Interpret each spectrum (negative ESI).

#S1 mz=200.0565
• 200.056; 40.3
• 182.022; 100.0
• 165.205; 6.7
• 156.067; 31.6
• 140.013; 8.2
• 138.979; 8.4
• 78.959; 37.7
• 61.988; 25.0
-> Losses from the precursor: CO2 to 156.067. Small ions: 156.067 C7H10NO3-. The spectrum may be mixed. tR 7.1 min. CE 33.

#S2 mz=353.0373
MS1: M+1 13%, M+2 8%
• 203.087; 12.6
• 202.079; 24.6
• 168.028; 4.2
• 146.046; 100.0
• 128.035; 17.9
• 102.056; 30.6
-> Small ions: 146.046 C5H8NO4-, 128.035 C5H6NO3-, 102.056 C4H8NO2-. tR 7.3 min. CE 33.

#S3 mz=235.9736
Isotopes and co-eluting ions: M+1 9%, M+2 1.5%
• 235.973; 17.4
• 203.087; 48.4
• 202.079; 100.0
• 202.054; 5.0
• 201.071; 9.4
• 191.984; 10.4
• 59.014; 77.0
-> Losses from the precursor: CO2 to 191.984. tR 7.1 min. CE 33.

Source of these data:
MS platform: Thermo Orbitrap Exploris 120
This injection: run type: pooled QC; chromatography: HILIC; ACQUITY UPLC BEH Amide (150 x 2.1 mm, 1.7 μm); material: Colon
Dataset: The colon tissues from TIGARf/f mice,DSS-induced TIGARf/f mice,TIGARf/fVil1-Cre mice and DSS-induced TIGARf/fVil1-Cre mice
